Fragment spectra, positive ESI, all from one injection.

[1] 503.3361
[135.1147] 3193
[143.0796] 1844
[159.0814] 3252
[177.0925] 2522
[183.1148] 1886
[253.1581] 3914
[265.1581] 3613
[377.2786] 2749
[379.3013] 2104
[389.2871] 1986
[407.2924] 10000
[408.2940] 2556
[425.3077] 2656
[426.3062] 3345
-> Main product ions: 379.3013 C27H39O+, 265.1581 C19H21O+, 253.1581 C18H21O+, 159.0814 C11H11O+. Ion formula probably C30H47O6+. tR 353 s.

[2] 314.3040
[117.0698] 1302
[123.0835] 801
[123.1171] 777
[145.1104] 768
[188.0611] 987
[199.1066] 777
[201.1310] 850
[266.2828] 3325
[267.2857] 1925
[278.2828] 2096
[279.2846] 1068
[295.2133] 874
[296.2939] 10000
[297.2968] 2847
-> Neutral losses: H2O to 296.2939, 2 H2O to 278.2828. tR 355 s.

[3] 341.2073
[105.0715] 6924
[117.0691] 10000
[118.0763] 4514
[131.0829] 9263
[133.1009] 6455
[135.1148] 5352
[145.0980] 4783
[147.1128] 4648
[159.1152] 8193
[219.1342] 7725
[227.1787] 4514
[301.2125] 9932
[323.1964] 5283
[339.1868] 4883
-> Fragment formulas: 323.1964 C17H27N2O4+, 219.1342 C9H19N2O4+, 133.1009 C10H13+, 117.0691 C9H9+. Ion formula probably C17H29N2O5+. tR 357 s.

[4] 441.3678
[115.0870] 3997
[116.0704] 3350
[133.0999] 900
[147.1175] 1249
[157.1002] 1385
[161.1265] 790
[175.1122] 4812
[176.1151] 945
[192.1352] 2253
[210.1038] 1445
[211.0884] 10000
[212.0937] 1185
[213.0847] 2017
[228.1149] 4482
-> Small ions: 147.1175 C11H15+, 116.0704 C5H10NO2+, 115.0870 C5H11N2O+. tR 358 s.

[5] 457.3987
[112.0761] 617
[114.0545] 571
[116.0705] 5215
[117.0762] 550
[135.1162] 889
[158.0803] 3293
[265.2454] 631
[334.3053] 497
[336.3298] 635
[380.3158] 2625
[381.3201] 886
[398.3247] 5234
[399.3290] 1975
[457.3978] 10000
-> Neutral losses: C3H9N to 398.3247. Small ions: 116.0705 C5H10NO2+, 114.0545 C5H8NO2+, 112.0761 C6H10NO+. tR 359 s.

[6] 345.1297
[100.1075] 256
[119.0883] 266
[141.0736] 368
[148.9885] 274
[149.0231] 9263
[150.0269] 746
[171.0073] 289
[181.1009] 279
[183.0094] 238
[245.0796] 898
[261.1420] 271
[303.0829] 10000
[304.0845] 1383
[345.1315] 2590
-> Ion formula probably C17H22NaO6+. The call may need more than this one scan. tR 362 s.

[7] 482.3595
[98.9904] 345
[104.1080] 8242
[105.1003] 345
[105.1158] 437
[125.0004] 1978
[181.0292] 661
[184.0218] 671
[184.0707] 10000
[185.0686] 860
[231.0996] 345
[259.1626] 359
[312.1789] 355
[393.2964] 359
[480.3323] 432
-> Ion formula C24H53NO6P+; adduct and structure open. Likely class: Glycerophospholipids. This scan alone may not settle the call. Estimated probability 0.96. tR 370 s.

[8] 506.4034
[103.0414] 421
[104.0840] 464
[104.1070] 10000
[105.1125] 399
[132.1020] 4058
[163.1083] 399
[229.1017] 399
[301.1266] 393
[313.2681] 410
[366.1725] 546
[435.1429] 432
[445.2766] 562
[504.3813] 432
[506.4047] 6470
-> Tentative formulas, best first: C31H56NO2S+ (46% of fragment height). Small ions: 132.1020 C6H14NO2+, 104.1070 C5H14NO+. Possible markers: 104.1070 (choline). tR 373 s.

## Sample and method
Species named by the depositors: Coral
MS platform: Q Exactive
Study design: Non-targeted metabolomics of coral fractions separated into mitochondria and algal symbiont organelle preparations. Samples include whole coral, mitochondrial and symbiont fractions, some at several time points (T1, T2, T4, T16).
Title: Coral Organelles
